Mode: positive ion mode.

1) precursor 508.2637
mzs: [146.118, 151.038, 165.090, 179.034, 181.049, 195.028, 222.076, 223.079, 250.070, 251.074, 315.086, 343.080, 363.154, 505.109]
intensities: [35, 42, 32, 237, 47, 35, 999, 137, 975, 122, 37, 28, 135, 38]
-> Best ion formula, uncertain: C25H38N3O8+. Confidence 0.66. Elutes at 250 s.
Annotated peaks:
  363.154 C18H23N2O6+
  250.070 C12H12NO5+
  222.076 C11H12NO4+
  151.038 C8H7O3+

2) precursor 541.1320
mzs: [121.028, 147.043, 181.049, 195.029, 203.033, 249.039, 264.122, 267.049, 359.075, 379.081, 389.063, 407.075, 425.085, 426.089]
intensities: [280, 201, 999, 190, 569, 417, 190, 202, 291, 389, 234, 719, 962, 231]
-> Best ion formula, uncertain: C27H25O12+. Confidence 0.56. Elutes at 252 s.
Annotated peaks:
  425.085 C22H17O9+
  407.075 C22H15O8+
  389.063 C22H13O7+
  379.081 C21H15O7+
  359.075 C18H15O8+
  267.049 C12H11O7+
  249.039 C12H9O6+
  203.033 C11H7O4+
  195.029 C9H7O5+
  147.043 C9H7O2+
  121.028 C7H5O2+

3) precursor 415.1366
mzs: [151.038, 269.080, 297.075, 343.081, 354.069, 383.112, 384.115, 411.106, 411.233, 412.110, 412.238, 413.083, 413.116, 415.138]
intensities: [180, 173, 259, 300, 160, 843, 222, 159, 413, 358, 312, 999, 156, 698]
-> Precursor loses C6H10O4 to 269.080. No confident formula. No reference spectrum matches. Elutes at 253 s.

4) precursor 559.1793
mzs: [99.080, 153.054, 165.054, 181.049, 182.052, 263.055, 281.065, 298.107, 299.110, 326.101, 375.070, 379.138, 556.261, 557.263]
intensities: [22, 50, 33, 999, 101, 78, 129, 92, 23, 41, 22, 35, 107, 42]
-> Best ion formula, uncertain: C28H31O12+. Confidence 0.79. Elutes at 254 s.
Annotated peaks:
  281.065 C13H13O7+
  263.055 C13H11O6+
  153.054 C8H9O3+

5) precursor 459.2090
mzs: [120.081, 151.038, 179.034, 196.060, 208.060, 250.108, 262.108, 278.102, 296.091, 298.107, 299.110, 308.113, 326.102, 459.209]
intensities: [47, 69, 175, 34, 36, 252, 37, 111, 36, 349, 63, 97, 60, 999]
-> Ion C22H32N2NaO7+, likely [M+Na]+ of C22H32N2O7; structure open. Another ion of the same compound would help confirm this. Confidence 0.79. Elutes at 258 s.
Annotated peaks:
  459.209 C22H32N2NaO7+ precursor
  308.113 C15H18NO6+
  250.108 C14H15N2NaO+•
  208.060 C10H10NO4+
  196.060 C9H10NO4+
  151.038 C8H7O3+
  120.081 C8H10N+

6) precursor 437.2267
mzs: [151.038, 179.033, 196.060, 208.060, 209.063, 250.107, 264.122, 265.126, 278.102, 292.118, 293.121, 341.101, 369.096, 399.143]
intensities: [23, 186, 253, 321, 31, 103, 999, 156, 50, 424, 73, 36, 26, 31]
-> Ion C22H33N2O7+, likely [M+H]+ of C22H32N2O7; structure open. Class: Carboxylic acids and derivatives. Confidence 0.85. Elutes at 261 s.
Annotated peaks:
  292.118 C15H18NO5+
  278.102 C14H16NO5+
  264.122 C14H18NO4+
  250.107 C13H16NO4+
  208.060 C10H10NO4+
  196.060 C9H10NO4+

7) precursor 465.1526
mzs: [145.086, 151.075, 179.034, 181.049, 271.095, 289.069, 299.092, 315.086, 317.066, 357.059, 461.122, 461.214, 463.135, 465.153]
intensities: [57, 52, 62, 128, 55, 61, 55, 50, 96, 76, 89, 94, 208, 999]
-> By mass alone: 151.075 C9H11O2+, 145.086 C7H13O3+. No confident formula. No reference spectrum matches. Elutes at 262 s.

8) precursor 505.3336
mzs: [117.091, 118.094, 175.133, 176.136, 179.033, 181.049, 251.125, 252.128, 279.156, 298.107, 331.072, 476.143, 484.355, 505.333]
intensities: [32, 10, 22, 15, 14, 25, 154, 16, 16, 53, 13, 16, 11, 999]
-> [M+Na]+ of C24H50O9; a weak lead is PPG (8), CC(O)COC(C)COC(C)COC(C)COC(C)COC(C)COC(C)COC(C)CO or something close to it. Confidence 0.65. Elutes at 271 s.
Annotated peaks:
  505.333 C24H50NaO9+ precursor
  175.133 C9H19O3+
  117.091 C6H13O2+
Ranked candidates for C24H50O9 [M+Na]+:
  0.43 PPG (8), CC(O)COC(C)COC(C)COC(C)COC(C)COC(C)COC(C)COC(C)CO
  0.57 none of these

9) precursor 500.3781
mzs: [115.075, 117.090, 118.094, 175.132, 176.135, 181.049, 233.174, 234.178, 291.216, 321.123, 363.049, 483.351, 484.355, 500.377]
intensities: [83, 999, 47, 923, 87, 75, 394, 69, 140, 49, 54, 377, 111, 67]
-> Likely PPG (8), CC(O)COC(C)COC(C)COC(C)COC(C)COC(C)COC(C)COC(C)CO or a close isomer (C24H50O9, [M+NH4]+). Confidence 0.89. Elutes at 273 s.
Annotated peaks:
  500.377 C24H54NO9+ precursor
  483.351 C24H51O9+ (NH3 lost)
  233.174 C12H25O4+
  175.132 C9H19O3+
  117.090 C6H13O2+
  115.075 C6H11O2+
Ranked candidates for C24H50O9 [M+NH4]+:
  0.44 PPG (8), CC(O)COC(C)COC(C)COC(C)COC(C)COC(C)COC(C)COC(C)CO
  0.08 CC(O)COC(C)COC(C)COC(C)COCC(C)OCC(C)OCC(C)OCC(C)O
  0.04 OCCCOCCCOCCCOCCCOCCCOCCCOCCCOCCCO
  0.44 none of these

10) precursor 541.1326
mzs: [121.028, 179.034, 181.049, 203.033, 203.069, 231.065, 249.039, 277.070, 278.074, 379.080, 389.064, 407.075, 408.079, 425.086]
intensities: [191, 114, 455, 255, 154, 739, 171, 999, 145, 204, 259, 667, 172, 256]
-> Ion C27H25O12+, likely [M+H]+ of C27H24O12; structure open. Confidence 0.86. Elutes at 275 s.
Annotated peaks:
  425.086 C22H17O9+
  407.075 C22H15O8+
  389.064 C22H13O7+
  379.080 C21H15O7+
  277.070 C14H13O6+
  249.039 C12H9O6+
  231.065 C13H11O4+
  203.069 C12H11O3+
  203.033 C11H7O4+
  121.028 C7H5O2+

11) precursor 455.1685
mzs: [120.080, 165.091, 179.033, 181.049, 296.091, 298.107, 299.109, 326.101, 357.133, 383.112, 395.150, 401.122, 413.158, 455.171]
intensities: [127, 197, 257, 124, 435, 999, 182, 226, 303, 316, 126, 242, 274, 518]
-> Precursor loses C2H2O to 413.158. By mass alone: 165.091 C10H13O2+, 120.080 C8H10N+. No confident formula. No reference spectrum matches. Elutes at 277 s.

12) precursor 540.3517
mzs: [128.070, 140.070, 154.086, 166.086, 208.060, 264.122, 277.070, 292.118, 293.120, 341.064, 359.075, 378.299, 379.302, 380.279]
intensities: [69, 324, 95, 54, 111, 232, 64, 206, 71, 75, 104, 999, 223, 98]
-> Precursor loses C6H10O5 to 378.299. Tentative formulas, best first: C29H50NO8+ 0.56. Assuming C29H50NO8+: main product ions: 380.279 C22H38NO4+, 378.299 C23H40NO3+, 292.118 C15H18NO5+, 277.070 C14H13O6+, 264.122 C14H18NO4+, 208.060 C10H10NO4+, 166.086 C9H12NO2+, 154.086 C8H12NO2+, 140.070 C7H10NO2+, 128.070 C6H10NO2+. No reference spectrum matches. Elutes at 280 s.

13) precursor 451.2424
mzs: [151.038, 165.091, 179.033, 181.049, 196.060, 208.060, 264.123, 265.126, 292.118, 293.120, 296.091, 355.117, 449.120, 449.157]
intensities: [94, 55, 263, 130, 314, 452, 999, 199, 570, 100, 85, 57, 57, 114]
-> Best ion formula, uncertain: C23H35N2O7+. Confidence 0.66. Elutes at 281 s.
Annotated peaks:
  292.118 C15H18NO5+
  264.123 C14H18NO4+
  208.060 C10H10NO4+
  196.060 C9H10NO4+
  165.091 C10H13O2+
  151.038 C8H7O3+

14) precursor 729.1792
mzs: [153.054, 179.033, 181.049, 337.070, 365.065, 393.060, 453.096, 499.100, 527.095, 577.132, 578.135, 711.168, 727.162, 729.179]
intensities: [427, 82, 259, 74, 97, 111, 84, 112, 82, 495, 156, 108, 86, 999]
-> Precursor loses H2O to 711.168. Tentative formulas, best first: C38H33O15+ 0.84. Top candidate: [M+H]+ of C38H32O15. Assuming C38H33O15+: main product ions: 711.168 C38H31O14+, 577.132 C30H25O12+, 527.095 C29H19O10+, 499.100 C28H19O9+, 453.096 C27H17O7+, 393.060 C21H13O8+, 365.065 C20H13O7+, 337.070 C19H13O6+, 153.054 C8H9O3+. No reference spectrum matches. Elutes at 283 s.

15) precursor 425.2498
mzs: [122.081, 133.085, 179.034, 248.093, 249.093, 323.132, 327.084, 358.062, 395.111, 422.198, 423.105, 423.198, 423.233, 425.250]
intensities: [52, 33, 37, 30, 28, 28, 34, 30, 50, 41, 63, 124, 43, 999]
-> By mass alone: 133.085 C6H13O3+. Possible markers: 133.085 (polyethylene glycol unit). No confident formula. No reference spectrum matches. Elutes at 286 s.

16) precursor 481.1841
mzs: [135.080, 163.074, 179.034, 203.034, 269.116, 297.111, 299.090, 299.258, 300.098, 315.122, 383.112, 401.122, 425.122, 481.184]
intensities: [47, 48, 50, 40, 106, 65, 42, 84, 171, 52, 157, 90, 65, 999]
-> Precursor loses C4H8 to 425.122. By mass alone: 135.080 C9H11O+. No confident formula. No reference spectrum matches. Elutes at 288 s.

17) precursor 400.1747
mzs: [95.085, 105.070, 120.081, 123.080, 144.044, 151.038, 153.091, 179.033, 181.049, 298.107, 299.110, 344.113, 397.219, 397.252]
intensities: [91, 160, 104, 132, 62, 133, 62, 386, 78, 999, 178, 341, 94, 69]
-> Best ion formula, uncertain: C22H26NO6+. Confidence 0.80. Elutes at 293 s.
Annotated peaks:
  298.107 C17H16NO4+
  153.091 C9H13O2+
  151.038 C8H7O3+
  144.044 C9H6NO+
  123.080 C8H11O+
  120.081 C8H10N+
  105.070 C8H9+
  95.085 C7H11+

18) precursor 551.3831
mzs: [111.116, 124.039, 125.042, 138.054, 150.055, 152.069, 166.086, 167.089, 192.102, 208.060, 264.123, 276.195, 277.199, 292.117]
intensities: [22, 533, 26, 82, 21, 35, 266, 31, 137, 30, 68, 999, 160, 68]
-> Best ion formula, uncertain: C34H51N2O4+. Confidence 0.53. Elutes at 294 s.
Annotated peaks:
  276.195 C17H26NO2+
  264.123 C14H18NO4+
  192.102 C11H14NO2+
  166.086 C9H12NO2+
  138.054 C7H8NO2+
  124.039 C6H6NO2+

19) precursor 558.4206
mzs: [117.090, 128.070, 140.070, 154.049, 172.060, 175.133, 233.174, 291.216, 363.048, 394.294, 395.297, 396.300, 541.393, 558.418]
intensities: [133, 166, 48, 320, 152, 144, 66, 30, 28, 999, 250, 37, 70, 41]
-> By mass alone: 172.060 C7H10NO4+, 154.049 C7H8NO3+, 128.070 C6H10NO2+, 117.090 C6H13O2+. No confident formula. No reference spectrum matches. Elutes at 297 s.

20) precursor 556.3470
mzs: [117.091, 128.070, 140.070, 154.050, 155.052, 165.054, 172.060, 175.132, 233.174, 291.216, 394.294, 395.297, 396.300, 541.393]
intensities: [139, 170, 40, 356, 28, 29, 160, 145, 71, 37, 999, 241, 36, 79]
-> Best ion formula, uncertain: C29H50NO9+. Confidence 0.65. Elutes at 299 s.
Annotated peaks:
  394.294 C23H40NO4+
  233.174 C12H25O4+
  175.132 C9H19O3+
  172.060 C7H10NO4+
  154.050 C7H8NO3+
  140.070 C7H10NO2+
  128.070 C6H10NO2+
  117.091 C6H13O2+

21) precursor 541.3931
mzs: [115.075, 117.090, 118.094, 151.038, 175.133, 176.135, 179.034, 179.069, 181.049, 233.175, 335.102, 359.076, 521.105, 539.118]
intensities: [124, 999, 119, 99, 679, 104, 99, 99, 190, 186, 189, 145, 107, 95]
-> Likely PPG (9), CC(O)COC(C)COC(C)COC(C)COC(C)COC(C)COC(C)COC(C)COC(C)CO (C27H56O10, [M+H]+). Confidence 0.85. Elutes at 302 s.
Annotated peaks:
  233.175 C12H25O4+
  179.069 C10H11O3+
  175.133 C9H19O3+
  151.038 C8H7O3+
  117.090 C6H13O2+
  115.075 C6H11O2+
Ranked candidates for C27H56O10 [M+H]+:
  0.85 PPG (9), CC(O)COC(C)COC(C)COC(C)COC(C)COC(C)COC(C)COC(C)COC(C)CO
  0.15 none of these

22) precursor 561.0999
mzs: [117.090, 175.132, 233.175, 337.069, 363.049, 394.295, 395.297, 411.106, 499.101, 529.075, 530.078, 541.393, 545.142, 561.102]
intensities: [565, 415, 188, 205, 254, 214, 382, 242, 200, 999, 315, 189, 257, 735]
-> By mass alone: 117.090 C6H13O2+. Tentative formulas, best first: C21H25N2O14S+ 0.09. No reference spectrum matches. Elutes at 303 s.

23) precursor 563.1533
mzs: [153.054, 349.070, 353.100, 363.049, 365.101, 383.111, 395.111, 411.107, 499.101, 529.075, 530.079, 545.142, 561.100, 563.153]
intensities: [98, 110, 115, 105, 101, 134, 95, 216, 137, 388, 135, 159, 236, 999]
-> Precursor loses H2O to 545.142. By mass alone: 153.054 C8H9O3+. No confident formula. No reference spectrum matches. Elutes at 304 s.

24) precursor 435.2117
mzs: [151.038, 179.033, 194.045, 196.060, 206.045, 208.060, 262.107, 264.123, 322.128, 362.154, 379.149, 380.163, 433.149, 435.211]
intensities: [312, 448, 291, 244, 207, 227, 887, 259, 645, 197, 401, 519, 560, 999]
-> Precursor loses C4H8 to 379.149. No confident formula. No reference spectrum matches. Elutes at 309 s.

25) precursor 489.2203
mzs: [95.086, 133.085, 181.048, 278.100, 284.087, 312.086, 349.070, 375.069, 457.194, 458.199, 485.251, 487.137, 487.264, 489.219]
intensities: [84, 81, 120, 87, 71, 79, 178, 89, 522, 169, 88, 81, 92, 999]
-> Precursor loses CH4O to 457.194. By mass alone: 95.086 C7H11+. No confident formula. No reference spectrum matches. Elutes at 310 s.

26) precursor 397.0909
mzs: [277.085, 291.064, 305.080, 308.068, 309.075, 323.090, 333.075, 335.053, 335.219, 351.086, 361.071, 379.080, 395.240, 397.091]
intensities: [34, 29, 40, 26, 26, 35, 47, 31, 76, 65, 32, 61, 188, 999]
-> Best ion formula, uncertain: C21H17O8+. Confidence 0.85. Elutes at 311 s.
Annotated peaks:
  397.091 C21H17O8+ precursor
  379.080 C21H15O7+ (H2O lost)
  351.086 C20H15O6+ (CH2O2 lost)
  335.053 C19H11O6+ (C2H6O2 lost)
  333.075 C20H13O5+ (CH2O2 + H2O lost)
  323.090 C19H15O5+ (C2H2O3 lost)
  309.075 C18H13O5+ (C3H4O3 lost)
  305.080 C19H13O4+ (C2H4O4 lost)
  291.064 C18H11O4+
  277.085 C18H13O3+

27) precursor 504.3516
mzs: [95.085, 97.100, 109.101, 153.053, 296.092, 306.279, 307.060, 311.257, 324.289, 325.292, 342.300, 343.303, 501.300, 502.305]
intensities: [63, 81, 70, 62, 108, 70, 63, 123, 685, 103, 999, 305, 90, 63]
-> Precursor loses C6H10O5 to 342.300, C6H12O6 to 324.289. By mass alone: 109.101 C8H13+, 97.100 C7H13+, 95.085 C7H11+. No confident formula. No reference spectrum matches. Elutes at 317 s.

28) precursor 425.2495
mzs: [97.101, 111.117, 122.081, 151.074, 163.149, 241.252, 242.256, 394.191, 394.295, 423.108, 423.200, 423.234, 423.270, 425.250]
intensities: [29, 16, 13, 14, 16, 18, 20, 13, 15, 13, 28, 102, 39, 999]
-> By mass alone: 122.081 C4H12NO3+, 111.117 C8H15+, 97.101 C7H13+. No confident formula. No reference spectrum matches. Elutes at 318 s.

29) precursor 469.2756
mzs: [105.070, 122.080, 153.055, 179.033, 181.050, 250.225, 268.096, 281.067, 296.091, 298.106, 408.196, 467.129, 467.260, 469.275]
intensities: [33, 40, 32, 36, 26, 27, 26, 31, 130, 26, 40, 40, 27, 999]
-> Best ion formula, uncertain: C21H37N6O6+. The call may need more than this one scan. Elutes at 319 s.

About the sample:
Source given for the study: culture-fungus
Instrument: maXis
Preparation in this study: Rice solid-medium fermentation, methanol extraction, vacuum liquid chromatography with hexane-dichloromethane-methanol gradient; LC-MS on maXis QTOF.
Study design: A deep-sea marine fungus from Antarctic trench sediment was grown on rice medium and extracted with methanol. The extract was separated by vacuum liquid chromatography into fractions, which were analysed by LC-MS.
Material: fungal culture extract on rice medium
Method: maXis QTOF LC-MS
Medium: rice
Study: Deep Sea Marine Fungus VLC Fractions
Tags: Fungus, Marine, Solid media, Extracts
Repository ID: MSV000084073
